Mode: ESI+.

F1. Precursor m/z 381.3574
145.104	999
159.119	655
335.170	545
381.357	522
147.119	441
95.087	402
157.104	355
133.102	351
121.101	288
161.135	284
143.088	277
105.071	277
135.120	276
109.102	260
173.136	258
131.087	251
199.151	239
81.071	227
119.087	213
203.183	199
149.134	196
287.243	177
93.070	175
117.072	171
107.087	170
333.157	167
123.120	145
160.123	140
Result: Low-mass fragments fit 121.101 C9H13+, 109.102 C8H13+, 93.070 C7H9+, 81.071 C6H9+. Formula: undetermined. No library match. RT = 7.7 min

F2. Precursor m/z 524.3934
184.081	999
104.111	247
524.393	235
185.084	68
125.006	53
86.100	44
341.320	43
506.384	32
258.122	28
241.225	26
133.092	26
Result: Tentative formulas, best first: C30H54NO6+ 0.81. If right, neutral C30H53NO6, [M+H]+. Assuming C30H54NO6+: assigned ions: 341.320 C25H41+, 184.081 C5H14NO6+, 125.006 C2H5O6+. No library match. RT = 7.1 min

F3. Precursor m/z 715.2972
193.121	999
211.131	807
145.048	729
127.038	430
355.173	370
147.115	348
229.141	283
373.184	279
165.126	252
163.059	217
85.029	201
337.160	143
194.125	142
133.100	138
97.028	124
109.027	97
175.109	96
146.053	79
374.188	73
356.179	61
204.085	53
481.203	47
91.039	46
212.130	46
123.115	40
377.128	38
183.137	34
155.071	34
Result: Low-mass fragments fit 85.029 C4H5O2+. Formula: undetermined. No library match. RT = 4.3 min

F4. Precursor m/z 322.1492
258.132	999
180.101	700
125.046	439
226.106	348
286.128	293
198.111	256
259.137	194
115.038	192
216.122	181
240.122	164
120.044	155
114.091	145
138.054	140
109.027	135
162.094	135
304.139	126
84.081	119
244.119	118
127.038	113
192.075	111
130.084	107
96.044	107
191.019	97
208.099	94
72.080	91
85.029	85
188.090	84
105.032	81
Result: Ion C13H24NO8+, likely [M+H]+ of C13H23NO8; structure open. Class: Carboxylic acids and derivatives. RT = 0.5 min.
Annotated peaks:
  72.080 C4H10N+
  84.081 C5H10N+
  85.029 C4H5O2+
  96.044 C5H6NO+
  105.032 C7H5O+
  109.027 C6H5O2+
  114.091 C6H12NO+
  115.038 C5H7O3+
  120.044 C7H6NO+
  127.038 C6H7O3+
  130.084 C6H12NO2+
  138.054 C7H8NO2+
  180.101 C10H14NO2+
  188.090 C8H14NO4+
  191.019 C6H7O7+
  198.111 C10H16NO3+
  216.122 C10H18NO4+
  226.106 C11H16NO4+
  240.122 C12H18NO4+
  244.119 C11H18NO5+
  258.132 C12H20NO5+
  286.128 C13H20NO6+
  304.139 C13H22NO7+

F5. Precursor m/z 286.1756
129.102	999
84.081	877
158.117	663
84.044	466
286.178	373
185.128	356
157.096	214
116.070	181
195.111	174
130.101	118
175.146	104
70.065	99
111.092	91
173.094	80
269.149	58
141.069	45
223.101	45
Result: Ion C13H24N3O4+, likely [M+H]+ of C13H23N3O4; structure open. Class: Carboxylic acids and derivatives. A better scan would help confirm this. RT = 0.5 min.
Annotated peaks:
  70.065 C4H8N+
  84.044 C4H6NO+
  84.081 C5H10N+
  111.092 C6H11N2+
  116.070 C5H10NO2+
  129.102 C6H13N2O+
  141.069 C11H9+
  157.096 C7H13N2O2+
  158.117 C8H16NO2+
  185.128 C9H17N2O2+
  195.111 C10H15N2O2+
  269.149 C13H21N2O4+
Chance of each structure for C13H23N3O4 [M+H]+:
  Ala-Val-Pro, CC(N)C(=O)NC(C(=O)N1CCCC1C(=O)O)C(C)C: 0.42
  Val-Ala-Pro, CC(NC(=O)C(N)C(C)C)C(=O)N1CCCC1C(=O)O: 0.03
  CC(C)CC(N)C(=O)NCC(=O)N1CCCC1C(=O)O: 0.03
  not listed: 0.52

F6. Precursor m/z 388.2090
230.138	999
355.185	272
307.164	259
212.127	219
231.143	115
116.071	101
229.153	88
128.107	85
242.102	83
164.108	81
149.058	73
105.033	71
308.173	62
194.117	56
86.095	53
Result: Low-mass fragments fit 116.071 C5H10NO2+, 86.095 C5H12N+. Formula: undetermined. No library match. RT = 1.5 min

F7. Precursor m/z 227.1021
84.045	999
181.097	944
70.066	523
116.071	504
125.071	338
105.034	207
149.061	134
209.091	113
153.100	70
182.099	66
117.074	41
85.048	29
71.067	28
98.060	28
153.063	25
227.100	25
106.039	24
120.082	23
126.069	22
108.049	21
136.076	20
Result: [M+H]+ of C10H14N2O4; a weak lead is Cyclo(Pro-Glu), O=C(O)CCC1NC(=O)C2CCCN2C1=O or something close to it. Class: Carboxylic acids and derivatives. RT = 0.6 min.
Annotated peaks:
  70.066 C4H8N+
  84.045 C4H6NO+
  105.034 C7H5O+
  116.071 C5H10NO2+
  125.071 C6H9N2O+
  153.100 C8H13N2O+
  181.097 C9H13N2O2+
  209.091 C10H13N2O3+
  227.100 precursor
Chance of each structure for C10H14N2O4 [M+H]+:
  Cyclo(Pro-Glu), O=C(O)CCC1NC(=O)C2CCCN2C1=O: 0.52
  CC(C(=O)O)N1CC(=O)N2CCCC2C1=O: 0.04
  not listed: 0.44

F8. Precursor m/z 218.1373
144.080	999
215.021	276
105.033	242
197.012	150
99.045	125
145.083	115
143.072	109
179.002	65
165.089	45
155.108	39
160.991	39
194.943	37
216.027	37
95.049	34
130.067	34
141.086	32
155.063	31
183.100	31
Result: The ion is C10H20NO4+. A better scan would help confirm this. RT = 1.6 min

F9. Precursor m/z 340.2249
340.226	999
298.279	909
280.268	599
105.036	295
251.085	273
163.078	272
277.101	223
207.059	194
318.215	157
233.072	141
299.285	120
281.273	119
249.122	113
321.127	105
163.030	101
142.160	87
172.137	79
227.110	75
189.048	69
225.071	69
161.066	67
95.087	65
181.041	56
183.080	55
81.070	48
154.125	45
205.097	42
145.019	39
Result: Ion formula probably C22H30NO2+. This spectrum alone may not be enough to confirm it. Some main peaks are unassigned, so the spectrum may be mixed. RT = 7.5 min

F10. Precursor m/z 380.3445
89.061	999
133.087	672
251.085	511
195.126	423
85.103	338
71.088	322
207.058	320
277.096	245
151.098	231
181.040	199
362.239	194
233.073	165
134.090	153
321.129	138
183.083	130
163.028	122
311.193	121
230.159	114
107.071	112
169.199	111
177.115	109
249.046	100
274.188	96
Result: Ion formula probably C22H47NNaO2+. Another ion of the same compound would help confirm this. Some main peaks are unassigned, so the spectrum may be mixed. RT = 7.4 min

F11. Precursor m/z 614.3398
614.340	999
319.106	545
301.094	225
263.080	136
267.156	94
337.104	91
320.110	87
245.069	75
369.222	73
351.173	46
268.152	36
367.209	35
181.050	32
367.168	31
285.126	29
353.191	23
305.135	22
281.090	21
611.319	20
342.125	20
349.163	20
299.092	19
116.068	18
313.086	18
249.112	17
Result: Tentative formulas, best first: C31H53NO9P+ 0.13. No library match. RT = 3.4 min

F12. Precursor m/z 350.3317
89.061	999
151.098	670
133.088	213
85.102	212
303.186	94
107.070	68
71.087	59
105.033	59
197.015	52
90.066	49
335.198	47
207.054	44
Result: Low-mass fragments fit 89.061 C4H9O2+, 85.102 C6H13+. Commonly read as 89.061 (polyethylene glycol unit), though other structures fit. Formula: undetermined. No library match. RT = 7.8 min

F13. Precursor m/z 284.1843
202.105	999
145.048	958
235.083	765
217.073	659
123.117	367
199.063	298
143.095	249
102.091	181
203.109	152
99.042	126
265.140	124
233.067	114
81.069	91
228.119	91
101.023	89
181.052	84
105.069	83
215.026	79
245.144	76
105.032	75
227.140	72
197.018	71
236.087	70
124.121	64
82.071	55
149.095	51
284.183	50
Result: Ion formula probably C15H26NO4+. Another ion of the same compound would help confirm this. RT = 3.1 min.
Annotated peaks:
  81.069 C6H9+
  99.042 C5H7O2+
  101.023 C4H5O3+
  102.091 C5H12NO+
  105.032 C7H5O+
  105.069 C8H9+
  123.117 C9H15+
  145.048 C6H9O4+
  149.095 C10H13O+
  202.105 C9H16NO4+
  284.183 precursor

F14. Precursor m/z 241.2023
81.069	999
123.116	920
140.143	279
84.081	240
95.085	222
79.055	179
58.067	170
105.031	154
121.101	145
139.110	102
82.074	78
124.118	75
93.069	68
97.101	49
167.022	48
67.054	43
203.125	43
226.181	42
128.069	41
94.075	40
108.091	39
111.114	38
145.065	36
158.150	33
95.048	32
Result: Low-mass fragments fit 140.143 C9H18N+, 84.081 C5H10N+, 58.067 C3H8N+. Commonly read as 84.081 (lysine or pipecolate immonium), though other structures fit. Tentative formulas, best first: C12H25N4O+ 0.25. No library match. RT = 4.1 min

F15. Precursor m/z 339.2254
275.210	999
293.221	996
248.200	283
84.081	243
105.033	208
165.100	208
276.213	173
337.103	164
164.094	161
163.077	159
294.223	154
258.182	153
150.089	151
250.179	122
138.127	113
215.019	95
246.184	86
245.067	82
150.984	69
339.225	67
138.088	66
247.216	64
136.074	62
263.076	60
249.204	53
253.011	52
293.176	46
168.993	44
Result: Ion formula probably C18H31N2O4+. A better scan would help confirm this. RT = 4.6 min.
Annotated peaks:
  84.081 C5H10N+
  105.033 C7H5O+
  136.074 C8H10NO+
  138.127 C9H16N+
  165.100 C9H13N2O+
  246.184 C16H24NO+
  247.216 C16H27N2+
  248.200 C16H26NO+
  250.179 C15H24NO2+
  275.210 C17H27N2O+
  293.176 C17H25O4+
  293.221 C17H29N2O2+
  339.225 precursor

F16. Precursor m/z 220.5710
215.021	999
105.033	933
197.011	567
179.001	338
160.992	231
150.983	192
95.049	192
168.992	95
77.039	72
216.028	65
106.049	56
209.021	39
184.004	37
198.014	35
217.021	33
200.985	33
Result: Formula: undetermined. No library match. RT = 6.6 min

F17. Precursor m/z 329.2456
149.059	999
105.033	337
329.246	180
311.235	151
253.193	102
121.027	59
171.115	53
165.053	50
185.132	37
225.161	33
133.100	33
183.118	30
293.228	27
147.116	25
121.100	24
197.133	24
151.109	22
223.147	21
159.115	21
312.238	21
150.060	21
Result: Ion C22H33O2+, likely [M+H]+ of C22H32O2; structure open. RT = 6.2 min.
Annotated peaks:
  105.033 C7H5O+
  121.027 C7H5O2+
  149.059 C9H9O2+
  171.115 C13H15+
  253.193 C19H25+
  311.235 C22H31O+
  329.246 precursor

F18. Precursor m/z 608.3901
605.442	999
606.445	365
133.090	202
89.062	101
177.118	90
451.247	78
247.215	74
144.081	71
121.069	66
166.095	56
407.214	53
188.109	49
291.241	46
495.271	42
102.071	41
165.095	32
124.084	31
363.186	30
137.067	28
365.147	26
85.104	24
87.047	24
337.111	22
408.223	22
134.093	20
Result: Ion formula probably C26H58NO14+. A better scan would help confirm this. Some main peaks are unassigned, so the spectrum may be mixed. RT = 6.9 min

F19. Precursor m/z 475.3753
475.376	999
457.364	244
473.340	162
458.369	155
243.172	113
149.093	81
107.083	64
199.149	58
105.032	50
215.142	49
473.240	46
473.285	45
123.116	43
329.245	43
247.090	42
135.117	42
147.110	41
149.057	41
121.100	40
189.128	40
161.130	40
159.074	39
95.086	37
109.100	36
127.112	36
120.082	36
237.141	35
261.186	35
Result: Losses from the precursor: H2O to 457.364. Low-mass fragments fit 147.110 C6H15N2O2+, 135.117 C10H15+, 95.086 C7H11+. Formula: undetermined. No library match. RT = 5.9 min

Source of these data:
Source: Homo sapiens
MS platform: maXis
Preparation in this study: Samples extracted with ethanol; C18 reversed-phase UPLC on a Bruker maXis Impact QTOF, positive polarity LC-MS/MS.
Method: C18 RP-UPLC maXis Impact positive mode
Clinical group: healthy late preterm infant
Material: feces
